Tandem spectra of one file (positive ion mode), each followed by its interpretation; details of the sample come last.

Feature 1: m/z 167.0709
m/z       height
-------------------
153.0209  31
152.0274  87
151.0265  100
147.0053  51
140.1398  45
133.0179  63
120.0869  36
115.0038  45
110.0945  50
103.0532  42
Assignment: Ion formula probably C9H11O3+. This scan alone may not settle the call. Much of the strong signal is not assigned to this ion. Retention 18.5 min.

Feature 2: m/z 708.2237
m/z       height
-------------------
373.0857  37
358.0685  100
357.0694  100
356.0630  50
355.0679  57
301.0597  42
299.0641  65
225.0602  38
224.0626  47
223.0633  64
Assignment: Tentative formulas, best first: C25H42NO22+, score 0.14. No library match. Retention 12.9 min.

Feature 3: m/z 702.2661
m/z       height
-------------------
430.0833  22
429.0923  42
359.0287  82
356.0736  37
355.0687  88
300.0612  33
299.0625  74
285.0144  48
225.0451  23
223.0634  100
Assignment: Reads as siloxane background ion. Retention 11.9 min.

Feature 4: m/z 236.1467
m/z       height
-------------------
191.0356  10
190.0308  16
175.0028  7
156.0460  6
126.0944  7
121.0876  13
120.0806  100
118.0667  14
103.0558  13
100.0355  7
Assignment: Tentative formulas, best first: C14H22NS+, score 0.25. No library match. Retention 10.3 min.

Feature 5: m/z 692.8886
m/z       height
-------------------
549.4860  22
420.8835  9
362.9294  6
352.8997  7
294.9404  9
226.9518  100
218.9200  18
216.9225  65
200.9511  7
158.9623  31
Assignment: Reads as inorganic or metal-containing ion. Retention 20.3 min.

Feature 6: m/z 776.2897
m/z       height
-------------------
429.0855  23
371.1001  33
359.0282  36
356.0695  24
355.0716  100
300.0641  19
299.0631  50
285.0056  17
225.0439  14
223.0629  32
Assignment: Reads as siloxane background ion. Retention 13.4 min.

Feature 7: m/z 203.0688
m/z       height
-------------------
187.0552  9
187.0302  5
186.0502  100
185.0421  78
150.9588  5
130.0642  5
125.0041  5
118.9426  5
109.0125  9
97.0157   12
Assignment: Ion formula probably C12H11O3+. This scan alone may not settle the call. Much of the strong signal is not assigned to this ion. Retention 10.1 min.

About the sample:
Study organism: Colostethus panamansis
MS platform: maXis
Extract: ethyl acetate
Medium: R2A broth
Setting: ventral skin
Data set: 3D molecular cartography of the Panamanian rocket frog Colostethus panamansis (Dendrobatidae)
Tags: Colostethus panamansis, 3D molecular cartography, skin-associated bacteria
Accession: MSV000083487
